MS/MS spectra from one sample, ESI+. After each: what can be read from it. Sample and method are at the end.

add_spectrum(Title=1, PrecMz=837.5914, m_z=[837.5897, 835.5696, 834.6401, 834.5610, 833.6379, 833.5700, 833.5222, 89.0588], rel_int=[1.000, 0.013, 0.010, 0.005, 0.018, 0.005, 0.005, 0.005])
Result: Tentative composition C42H86NaO14+. This ion alone may not settle the call. Elutes at 7.6 min.

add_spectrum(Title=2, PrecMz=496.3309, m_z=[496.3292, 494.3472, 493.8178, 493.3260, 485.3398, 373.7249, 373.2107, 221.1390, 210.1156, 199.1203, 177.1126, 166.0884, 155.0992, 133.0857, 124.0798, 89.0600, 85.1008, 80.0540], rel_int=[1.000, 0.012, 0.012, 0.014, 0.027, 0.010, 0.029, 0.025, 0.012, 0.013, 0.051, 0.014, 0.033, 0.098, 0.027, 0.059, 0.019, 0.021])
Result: Small ions: 89.0600 C4H9O2+, 85.1008 C6H13+. Commonly read as 89.0600 (polyethylene glycol unit), though other structures fit. No confident formula. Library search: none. Elutes at 7.5 min.

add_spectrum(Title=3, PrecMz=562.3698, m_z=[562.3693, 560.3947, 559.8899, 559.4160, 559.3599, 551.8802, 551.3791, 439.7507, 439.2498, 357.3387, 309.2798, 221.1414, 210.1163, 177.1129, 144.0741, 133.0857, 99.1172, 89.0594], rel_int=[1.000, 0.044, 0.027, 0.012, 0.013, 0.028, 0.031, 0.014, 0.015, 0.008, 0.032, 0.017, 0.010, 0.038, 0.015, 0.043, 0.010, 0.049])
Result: Small ions: 99.1172 C7H15+, 89.0594 C4H9O2+. Commonly read as 89.0594 (polyethylene glycol unit), though other structures fit. No confident formula. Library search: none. Elutes at 7.5 min.

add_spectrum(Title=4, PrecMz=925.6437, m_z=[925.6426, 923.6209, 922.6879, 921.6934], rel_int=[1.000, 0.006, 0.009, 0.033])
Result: Tentative composition C46H94NaO16+. This ion alone may not settle the call. Elutes at 7.5 min.

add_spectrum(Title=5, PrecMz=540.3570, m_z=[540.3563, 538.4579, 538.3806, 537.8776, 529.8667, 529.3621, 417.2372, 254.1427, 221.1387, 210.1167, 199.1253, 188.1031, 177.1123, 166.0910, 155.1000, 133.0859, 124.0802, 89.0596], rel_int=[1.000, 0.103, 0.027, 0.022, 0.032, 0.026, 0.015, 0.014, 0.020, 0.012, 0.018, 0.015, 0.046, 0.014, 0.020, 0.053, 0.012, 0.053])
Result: Small ions: 89.0596 C4H9O2+. Commonly read as 89.0596 (polyethylene glycol unit), though other structures fit. No confident formula. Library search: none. Elutes at 7.5 min.

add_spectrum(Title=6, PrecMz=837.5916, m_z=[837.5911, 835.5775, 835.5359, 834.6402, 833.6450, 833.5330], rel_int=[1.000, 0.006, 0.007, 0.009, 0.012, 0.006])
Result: Tentative composition C42H86NaO14+. This ion alone may not settle the call. Elutes at 7.6 min.

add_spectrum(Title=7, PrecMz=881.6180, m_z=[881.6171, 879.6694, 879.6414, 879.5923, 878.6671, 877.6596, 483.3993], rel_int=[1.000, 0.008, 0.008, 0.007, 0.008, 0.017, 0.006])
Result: Tentative composition C44H90NaO15+. This ion alone may not settle the call. Elutes at 7.6 min.

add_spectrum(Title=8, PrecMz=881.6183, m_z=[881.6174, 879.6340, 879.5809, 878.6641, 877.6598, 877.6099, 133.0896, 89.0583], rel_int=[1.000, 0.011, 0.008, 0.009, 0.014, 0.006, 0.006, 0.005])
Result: Tentative composition C44H90NaO15+. This ion alone may not settle the call. Elutes at 7.6 min.

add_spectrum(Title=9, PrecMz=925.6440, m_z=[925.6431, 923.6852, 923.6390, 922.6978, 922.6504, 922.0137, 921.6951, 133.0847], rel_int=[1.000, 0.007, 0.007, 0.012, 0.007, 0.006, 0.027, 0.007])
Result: Tentative composition C46H94NaO16+. This ion alone may not settle the call. Elutes at 7.5 min.

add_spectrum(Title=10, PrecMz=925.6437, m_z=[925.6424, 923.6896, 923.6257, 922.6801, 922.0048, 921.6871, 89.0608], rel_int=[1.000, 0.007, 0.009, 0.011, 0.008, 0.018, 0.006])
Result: Tentative composition C46H94NaO16+. This ion alone may not settle the call. Elutes at 7.6 min.

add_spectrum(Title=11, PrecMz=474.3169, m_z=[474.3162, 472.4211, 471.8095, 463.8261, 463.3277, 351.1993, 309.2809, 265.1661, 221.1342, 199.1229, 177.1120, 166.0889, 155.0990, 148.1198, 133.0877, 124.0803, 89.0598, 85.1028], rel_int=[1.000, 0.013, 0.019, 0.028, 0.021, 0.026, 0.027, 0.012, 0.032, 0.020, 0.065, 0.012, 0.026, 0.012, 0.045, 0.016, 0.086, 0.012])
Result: Small ions: 89.0598 C4H9O2+. Commonly read as 89.0598 (polyethylene glycol unit), though other structures fit. No confident formula. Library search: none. Elutes at 7.6 min.

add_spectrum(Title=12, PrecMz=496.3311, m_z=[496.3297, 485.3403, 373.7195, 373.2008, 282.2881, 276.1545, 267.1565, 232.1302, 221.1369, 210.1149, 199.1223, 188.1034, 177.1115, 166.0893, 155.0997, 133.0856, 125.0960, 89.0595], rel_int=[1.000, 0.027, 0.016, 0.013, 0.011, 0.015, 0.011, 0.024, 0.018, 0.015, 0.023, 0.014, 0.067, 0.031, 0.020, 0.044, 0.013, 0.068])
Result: Small ions: 125.0960 C8H13O+, 89.0595 C4H9O2+. Commonly read as 89.0595 (polyethylene glycol unit), though other structures fit. No confident formula. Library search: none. Elutes at 7.6 min.

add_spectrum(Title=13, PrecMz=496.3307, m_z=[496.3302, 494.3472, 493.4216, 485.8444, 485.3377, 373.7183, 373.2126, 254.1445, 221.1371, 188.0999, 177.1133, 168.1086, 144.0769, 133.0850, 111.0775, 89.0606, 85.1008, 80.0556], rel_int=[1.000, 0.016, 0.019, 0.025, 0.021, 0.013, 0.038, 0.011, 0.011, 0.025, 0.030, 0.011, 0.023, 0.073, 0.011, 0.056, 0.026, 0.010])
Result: Small ions: 85.1008 C6H13+. No confident formula. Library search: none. Elutes at 7.5 min.

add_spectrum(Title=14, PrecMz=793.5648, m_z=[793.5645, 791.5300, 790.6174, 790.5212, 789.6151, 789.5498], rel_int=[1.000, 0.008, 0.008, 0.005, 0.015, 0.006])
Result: Composition C40H82NaO13+; not identified further. This ion alone may not settle the call. Elutes at 7.6 min.

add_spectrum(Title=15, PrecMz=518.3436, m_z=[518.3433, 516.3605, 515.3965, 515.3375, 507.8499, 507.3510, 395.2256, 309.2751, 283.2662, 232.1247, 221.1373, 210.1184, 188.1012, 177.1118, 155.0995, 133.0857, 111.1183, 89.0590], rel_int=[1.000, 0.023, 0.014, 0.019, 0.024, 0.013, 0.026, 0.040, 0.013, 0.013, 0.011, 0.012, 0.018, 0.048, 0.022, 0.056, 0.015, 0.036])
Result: Small ions: 89.0590 C4H9O2+. Commonly read as 89.0590 (polyethylene glycol unit), though other structures fit. No confident formula. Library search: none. Elutes at 7.5 min.
